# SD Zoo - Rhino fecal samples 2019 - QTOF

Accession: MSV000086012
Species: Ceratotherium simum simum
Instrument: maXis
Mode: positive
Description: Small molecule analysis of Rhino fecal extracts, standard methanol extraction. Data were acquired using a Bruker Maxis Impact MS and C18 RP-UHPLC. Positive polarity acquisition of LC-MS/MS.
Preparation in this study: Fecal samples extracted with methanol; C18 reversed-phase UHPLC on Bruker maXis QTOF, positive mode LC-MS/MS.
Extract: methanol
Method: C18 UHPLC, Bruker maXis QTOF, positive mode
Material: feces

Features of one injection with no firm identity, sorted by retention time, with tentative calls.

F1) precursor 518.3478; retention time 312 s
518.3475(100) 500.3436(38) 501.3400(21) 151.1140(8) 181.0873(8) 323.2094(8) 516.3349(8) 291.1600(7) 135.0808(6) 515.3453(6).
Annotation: Best ion formula, uncertain: C30H48NO6+. A better scan would help confirm this.

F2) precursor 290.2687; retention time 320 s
242.2487(100)[C15H32NO+ (CH4O2 lost)] 290.2693(41)[C16H36NO3+ precursor] 88.0757(18)[C4H10NO+] 243.2547(14) 118.0862(13)[C5H12NO2+] 119.0839(8) 133.0988(8) 104.0685(7) 91.0527(6) 102.0923(6)[C5H12NO+].
Annotation: C16H36NO3+; most likely C16H35NO3 as [M+H]+. No structure assigned. (p = 0.78).
Candidates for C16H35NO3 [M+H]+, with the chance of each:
  N,N-bis(2-hydroxyethyl)dodecan-1-amine oxide, CCCCCCCCCCCC[N+]([O-])(CCO)CCO: 0.46
  other: 0.54

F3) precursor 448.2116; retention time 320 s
146.0597(100)[C9H8NO+] 133.0660(28)[C9H9O+] 147.0638(10) 277.1863(7) 145.1037(7) 171.1175(6)[C13H15+] 277.0970(6) 445.2431(6) 430.2035(5)[C27H28NO4+ (H2O lost)] 134.0656(5).
Annotation: Best ion formula, uncertain: C27H30NO5+. A better scan would help confirm this. (p = 0.74)

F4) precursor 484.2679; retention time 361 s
299.2581(100)[C18H35O3+] 300.2642(31) 155.0115(21)[C3H8O5P+] 312.2524(13)[C18H34NO3+] 98.9841(13)[H4O4P+] 116.0692(11) 237.1145(10)[C16H15NO+•] 123.0811(7)[C8H11O+] 83.0874(6) 177.0905(6)[C11H13O2+].
Annotation: Tentatively the lipid LPS 15:0 (C21H42NO9P, [M+H]+). (p = 0.63)

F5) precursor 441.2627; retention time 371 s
155.0115(100)[C3H8O5P+] 299.2573(38)[C18H35O3+] 98.9843(34)[H4O4P+] 268.2656(9) 300.2619(9) 173.0235(7) 123.0395(7) 383.1841(5)[C16H32O8P+ (C4H10 lost)] 156.0164(5) 107.0879(4).
Annotation: Best ion formula, uncertain: C20H42O8P+. A better scan would help confirm this. (p = 0.71).
Candidates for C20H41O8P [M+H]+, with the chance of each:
  CCCCCCCCCCCCCC(=O)OCC(O)COP(=O)(O)OCC(C)O: 0.14
  CCCCCCCCCCCCCCCC(=O)OC(COCO)COP(=O)(O)O: 0.08
  other: 0.78

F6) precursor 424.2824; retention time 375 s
252.2697(100)[C17H34N+] 270.2794(19)[C17H36NO+] 253.2731(16) 424.2832(9)[C20H43NO6P+ precursor] 155.0085(8) 350.2440(7) 123.0809(7)[C8H11O+] 123.0450(6)[C7H7O2+] 406.2790(6) 235.1271(5).
Annotation: C20H43NO6P+; most likely C20H42NO6P as [M+H]+. No structure assigned. (p = 0.87)

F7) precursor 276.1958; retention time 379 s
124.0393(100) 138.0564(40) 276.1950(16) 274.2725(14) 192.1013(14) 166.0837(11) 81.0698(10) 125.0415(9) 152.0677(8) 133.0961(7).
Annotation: Small ions: 81.0698 C6H9+. Formula: undetermined. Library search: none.

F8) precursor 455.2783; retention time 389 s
155.0106(100)[C3H8O5P+] 98.9847(35)[H4O4P+] 313.2755(13)[C19H37O3+] 229.0476(8)[C6H14O7P+] 173.0202(8) 314.2777(7) 397.1988(7)[C17H34O8P+ (C4H10 lost)] 156.0138(5) 282.2853(4) 165.0529(3).
Annotation: C21H44O8P+; most likely C21H43O8P as [M+H]+. No structure assigned. Likely class: Glycerophospholipids. (p = 0.95)

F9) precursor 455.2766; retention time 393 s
155.0108(100)[C3H8O5P+] 98.9847(42)[H4O4P+] 123.0415(10) 173.0200(9) 397.2007(9)[C17H34O8P+ (C4H10 lost)] 237.1118(5)[C13H17O4+] 157.0157(5) 145.1009(4)[C11H13+] 181.0808(4) 235.1257(4).
Annotation: C21H44O8P+; most likely C21H43O8P as [M+H]+. No structure assigned. (p = 0.95)

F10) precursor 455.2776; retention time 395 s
155.0106(100)[C3H8O5P+] 98.9850(45)[H4O4P+] 173.0219(9)[C3H10O6P+] 151.1138(4) 313.2705(4) 228.2377(4) 201.1660(4) 116.9963(4) 197.0811(4) 123.0406(4).
Annotation: Best ion formula, uncertain: C21H44O8P+. Likely class: Glycerophospholipids. A better scan would help confirm this. (p = 0.73)

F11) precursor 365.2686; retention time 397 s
365.2690(100)[C22H37O4+ precursor] 347.2593(13)[C22H35O3+ (H2O lost)] 348.2610(4) 194.1316(3)[C12H18O2+•] 152.0840(2)[C9H12O2+•] 107.0857(2)[C8H11+] 123.0800(2)[C8H11O+] 263.2064(2) 135.0791(2) 151.0793(2).
Annotation: C22H37O4+; most likely C22H36O4 as [M+H]+. No structure assigned. A better scan would help confirm this. (p = 0.87).
Candidates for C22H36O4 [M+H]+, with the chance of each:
  2,4-dihydroxy-6-pentadecylbenzoic acid, CCCCCCCCCCCCCCCc1cc(O)cc(O)c1C(=O)O: 0.34
  3-(3,7-dimethyloctyl)-2,4-dihydroxy-6-pentylbenzoic acid, CCCCCc1cc(O)c(CCC(C)CCCC(C)C)c(O)c1C(=O)O: 0.11
  other: 0.55

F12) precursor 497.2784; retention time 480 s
497.2776(100) 441.2178(24)[C20H33N4O5S+ (C4H8 lost)] 442.2143(11) 123.0425(8)[C5H5N3O+•] 237.1095(8) 495.2738(7) 495.3405(7) 295.1555(6)[C16H23O5+] 195.1016(5)[C11H15O3+] 197.0810(5)[C10H13O4+].
Annotation: [M+H]+ of C24H40N4O5S; best candidate, uncertain: Cc1c(C)c(S(=O)(=O)NC(N)=NCCCC(N)C(=O)OC(C)(C)C)c(C)c2c1OC(C)(C)CC2. A better scan would help confirm this. (p = 0.53).
Candidates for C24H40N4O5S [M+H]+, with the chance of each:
  Cc1c(C)c(S(=O)(=O)NC(N)=NCCCC(N)C(=O)OC(C)(C)C)c(C)c2c1OC(C)(C)CC2: 0.53
  other: 0.47

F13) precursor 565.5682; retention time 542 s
310.3118(100)[C20H40NO+] 282.2818(78) 309.3252(27)[C20H41N2+] 281.2964(25)[C18H37N2+] 283.2882(20) 299.3058(19)[C18H39N2O+] 327.3384(18)[C20H43N2O+] 311.3174(18) 123.0415(8) 311.1443(8).
Annotation: [M+H]+ of C36H72N2O2; probably N-[2-(hexadecanoylamino)ethyl]octadecanamide, CCCCCCCCCCCCCCCCCC(=O)NCCNC(=O)CCCCCCCCCCCCCCC or a near isomer. (p = 0.72).
Candidates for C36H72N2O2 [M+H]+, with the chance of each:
  N-[2-(hexadecanoylamino)ethyl]octadecanamide, CCCCCCCCCCCCCCCCCC(=O)NCCNC(=O)CCCCCCCCCCCCCCC: 0.72
  other: 0.28

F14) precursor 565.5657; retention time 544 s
282.2803(100)[C18H36NO+] 310.3098(98)[C20H40NO+] 299.3091(24) 327.3370(21)[C20H43N2O+] 281.2960(20)[C18H37N2+] 311.3124(17) 283.2809(17) 309.3294(7) 337.1643(6) 184.8939(5).
Annotation: [M+H]+ of C36H72N2O2; probably N-[2-(hexadecanoylamino)ethyl]octadecanamide, CCCCCCCCCCCCCCCCCC(=O)NCCNC(=O)CCCCCCCCCCCCCCC or a near isomer. Likely class: Fatty Acyls. A better scan would help confirm this. (p = 0.74).
Candidates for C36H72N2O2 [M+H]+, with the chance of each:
  N-[2-(hexadecanoylamino)ethyl]octadecanamide, CCCCCCCCCCCCCCCCCC(=O)NCCNC(=O)CCCCCCCCCCCCCCC: 0.74
  other: 0.26

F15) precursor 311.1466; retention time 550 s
237.1092(100)[C11H18NaO4+ (C3H6O2 lost)] 179.0686(75)[C8H12NaO3+] 309.1703(57) 309.1260(55) 102.0926(49) 251.1276(39)[C14H19O4+ (H5NaO2 lost)] 123.0810(35)[C8H11O+] 111.0815(33)[C7H11O+] 88.0748(31) 251.0870(29).
Annotation: Best ion formula, uncertain: C14H24NaO6+. (p = 0.56)

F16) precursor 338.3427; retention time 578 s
83.0856(100)[C6H11+] 135.1174(97)[C10H15+] 97.1012(91)[C7H13+] 149.1327(65)[C11H17+] 111.0801(63)[C7H11O+] 95.0853(62)[C7H11+] 100.0761(59)[C5H10NO+] 338.3419(57)[C22H44NO+ precursor] 121.1013(53)[C9H13+] 107.0854(48)[C8H11+].
Annotation: C22H44NO+; most likely C22H43NO as [M+H]+. No structure assigned. (p = 0.96)

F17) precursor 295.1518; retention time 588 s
237.1094(100)[C11H18NaO4+ (C3H6O lost)] 179.0692(98)[C8H12NaO3+] 195.1001(43)[C9H16NaO3+] 123.0424(24)[C5H8NaO2+] 235.0941(19)[C11H16NaO4+ (C3H8O lost)] 295.1547(14)[C14H24NaO5+ precursor] 235.1322(11) 293.1391(9) 180.0723(8) 163.0756(7).
Annotation: Best ion formula, uncertain: C14H24NaO5+. (p = 0.80).
Candidates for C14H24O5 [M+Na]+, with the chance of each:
  1,2-bis[(4S)-2,2-dimethyl-1,3-dioxolan-4-yl]but-3-en-2-ol, C=CC(O)(CC1COC(C)(C)O1)C1COC(C)(C)O1: 0.16
  other: 0.84

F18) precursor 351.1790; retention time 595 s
293.1358(100)[C14H22NaO5+ (C3H6O lost)] 235.0940(69)[C11H16NaO4+] 351.1760(57)[C17H28NaO6+ precursor] 237.1102(35)[C11H18NaO4+] 291.1589(18) 349.1599(17) 294.1400(15) 349.1979(15) 123.0410(14)[C5H8NaO2+] 193.0842(11)[C9H14NaO3+].
Annotation: C17H28NaO6+; most likely C17H28O6 as [M+Na]+. No structure assigned. (p = 0.84)

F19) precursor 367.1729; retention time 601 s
237.1100(100)[C11H18NaO4+] 179.0672(58)[C8H12NaO3+] 123.0417(33)[C5H8NaO2+] 121.0629(28)[C6H10NaO+] 195.0998(27)[C9H16NaO3+] 307.1488(24) 209.0777(24)[C9H14NaO4+] 309.1692(19) 365.1960(19) 293.1388(18)[C16H21O5+ (CH7NaO2 lost)].
Annotation: C17H28NaO7+; most likely C17H28O7 as [M+Na]+. No structure assigned. A better scan would help confirm this. (p = 0.74)

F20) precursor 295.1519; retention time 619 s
179.0685(100)[C8H12NaO3+] 237.1093(72)[C11H18NaO4+ (C3H6O lost)] 235.0942(19)[C11H16NaO4+ (C3H8O lost)] 195.1000(18)[C9H16NaO3+] 295.1521(15)[C14H24NaO5+ precursor] 180.0716(12) 123.0414(11)[C5H8NaO2+] 137.0582(7)[C6H10NaO2+] 293.1386(6) 235.1332(6)[C14H19O3+ (H5NaO2 lost)].
Annotation: Best ion formula, uncertain: C14H24NaO5+. (p = 0.80).
Candidates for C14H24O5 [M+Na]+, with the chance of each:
  1,2-bis[(4S)-2,2-dimethyl-1,3-dioxolan-4-yl]but-3-en-2-ol, C=CC(O)(CC1COC(C)(C)O1)C1COC(C)(C)O1: 0.16
  other: 0.84

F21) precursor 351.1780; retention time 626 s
293.1370(100)[C14H22NaO5+ (C3H6O lost)] 235.0944(74)[C11H16NaO4+] 351.1776(48)[C17H28NaO6+ precursor] 237.1097(28)[C11H18NaO4+] 123.0416(22)[C5H8NaO2+] 179.0672(19)[C8H12NaO3+] 294.1436(16) 349.1721(12) 233.1141(12)[C12H18NaO3+] 236.1005(11).
Annotation: C17H28NaO6+; most likely C17H28O6 as [M+Na]+. No structure assigned. (p = 0.83)

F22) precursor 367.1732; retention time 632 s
237.1094(100)[C11H18NaO4+] 179.0679(66)[C8H12NaO3+] 123.0422(50)[C5H8NaO2+] 121.0635(41)[C6H10NaO+] 309.1677(30)[C15H26NaO5+ (C2H2O2 lost)] 365.1935(26) 181.0839(26)[C8H14NaO3+] 223.0939(26)[C10H16NaO4+] 137.0563(23) 193.0843(22)[C9H14NaO3+].
Annotation: C17H28NaO7+; most likely C17H28O7 as [M+Na]+. No structure assigned. A better scan would help confirm this. (p = 0.76)

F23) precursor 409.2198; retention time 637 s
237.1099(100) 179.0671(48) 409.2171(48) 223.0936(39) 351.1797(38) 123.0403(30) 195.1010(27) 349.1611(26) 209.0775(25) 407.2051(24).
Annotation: Formula: undetermined. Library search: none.

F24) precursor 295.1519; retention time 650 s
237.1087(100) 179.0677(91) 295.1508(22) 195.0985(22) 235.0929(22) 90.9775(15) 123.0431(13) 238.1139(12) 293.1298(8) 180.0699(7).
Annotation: Best ion formula, uncertain: C14H24NaO5+. A better scan would help confirm this.

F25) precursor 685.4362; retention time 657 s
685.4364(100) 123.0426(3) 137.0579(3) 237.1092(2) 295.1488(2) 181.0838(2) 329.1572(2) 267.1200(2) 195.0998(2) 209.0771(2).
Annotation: Best ion formula, uncertain: C42H63NaO4P+. Another ion of the same compound would help confirm this.

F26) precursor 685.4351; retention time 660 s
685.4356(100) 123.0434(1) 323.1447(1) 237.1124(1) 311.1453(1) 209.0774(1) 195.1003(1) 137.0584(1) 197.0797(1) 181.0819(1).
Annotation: Best ion formula, uncertain: C42H63NaO4P+. Another ion of the same compound would help confirm this.

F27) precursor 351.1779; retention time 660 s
293.1366(100)[C14H22NaO5+ (C3H6O lost)] 235.0938(73)[C11H16NaO4+] 351.1793(46)[C17H28NaO6+ precursor] 237.1111(26)[C11H18NaO4+] 179.0675(19)[C8H12NaO3+] 294.1393(14) 349.1620(13) 223.0949(12)[C10H16NaO4+] 193.0856(11)[C11H13O3+] 233.1154(10)[C12H18NaO3+].
Annotation: C17H28NaO6+; most likely C17H28O6 as [M+Na]+. No structure assigned. (p = 0.83)

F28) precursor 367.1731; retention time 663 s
237.1101(100)[C11H18NaO4+] 179.0678(66)[C8H12NaO3+] 123.0419(45)[C5H8NaO2+] 121.0635(34)[C6H10NaO+] 137.0576(32)[C6H10NaO2+] 195.0979(29) 309.1655(23) 223.0935(19)[C10H16NaO4+] 193.0836(17)[C9H14NaO3+] 367.1709(17)[C17H28NaO7+ precursor].
Annotation: C17H28NaO7+; most likely C17H28O7 as [M+Na]+. No structure assigned. A better scan would help confirm this. (p = 0.75)

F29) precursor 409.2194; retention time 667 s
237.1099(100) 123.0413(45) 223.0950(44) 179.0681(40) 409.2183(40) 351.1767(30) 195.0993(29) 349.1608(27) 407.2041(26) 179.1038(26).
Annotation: Tentative formulas, best first: C20H34NaO7+, score 0.10. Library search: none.

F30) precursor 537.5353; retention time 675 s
282.2798(100)[C18H36NO+] 283.2818(20) 299.3058(19)[C18H39N2O+] 281.2965(17)[C18H37N2+] 123.0414(7) 237.1090(6) 195.0985(4) 235.1304(4) 181.0865(4) 300.3105(4).
Annotation: C34H69N2O2+; most likely C34H68N2O2 as [M+H]+. No structure assigned. A better scan would help confirm this. (p = 0.74).
Candidates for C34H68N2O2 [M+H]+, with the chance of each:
  N-[2-(hexadecanoylamino)ethyl]hexadecanamide, CCCCCCCCCCCCCCCC(=O)NCCNC(=O)CCCCCCCCCCCCCCC: 0.16
  2-hexyl-N-[2-(2-hexyldecanoylamino)ethyl]decanamide, CCCCCCCCC(CCCCCC)C(=O)NCCNC(=O)C(CCCCCC)CCCCCCCC: 0.03
  other: 0.81

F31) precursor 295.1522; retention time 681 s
237.1101(100)[C11H18NaO4+ (C3H6O lost)] 179.0685(98)[C8H12NaO3+] 235.0938(28)[C11H16NaO4+ (C3H8O lost)] 195.0990(25)[C9H16NaO3+] 90.9775(23) 123.0426(22)[C5H8NaO2+] 293.1353(13) 235.1317(12)[C12H20NaO3+ (C2H4O2 lost)] 295.1506(12)[C14H24NaO5+ precursor] 180.0737(9).
Annotation: Best ion formula, uncertain: C14H24NaO5+. (p = 0.80).
Candidates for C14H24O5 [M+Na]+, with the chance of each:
  1,2-bis[(4S)-2,2-dimethyl-1,3-dioxolan-4-yl]but-3-en-2-ol, C=CC(O)(CC1COC(C)(C)O1)C1COC(C)(C)O1: 0.16
  other: 0.84

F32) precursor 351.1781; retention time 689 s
235.0940(100)[C11H16NaO4+] 293.1374(94) 351.1767(58)[C17H28NaO6+ precursor] 237.1078(24) 294.1386(22) 349.1673(19) 179.0685(18)[C8H12NaO3+] 123.0419(17)[C5H8NaO2+] 291.1564(16)[C15H24NaO4+ (C2H4O2 lost)] 295.1516(14)[C14H24NaO5+ (C3H4O lost)].
Annotation: C17H28NaO6+; most likely C17H28O6 as [M+Na]+. No structure assigned. (p = 0.84)

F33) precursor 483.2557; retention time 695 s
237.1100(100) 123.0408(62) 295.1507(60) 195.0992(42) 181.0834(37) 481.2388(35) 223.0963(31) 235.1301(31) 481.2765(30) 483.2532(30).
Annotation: Formula: undetermined. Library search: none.

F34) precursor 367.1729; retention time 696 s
237.1089(100)[C11H18NaO4+] 179.0687(58)[C8H12NaO3+] 123.0420(49)[C5H8NaO2+] 309.1662(29)[C15H26NaO5+ (C2H2O2 lost)] 121.0627(24)[C6H10NaO+] 137.0576(22)[C6H10NaO2+] 193.0825(20) 367.1728(18)[C17H28NaO7+ precursor] 195.1010(18)[C11H15O3+] 365.1530(17).
Annotation: C17H28NaO7+; most likely C17H28O7 as [M+Na]+. No structure assigned. A better scan would help confirm this. (p = 0.71)
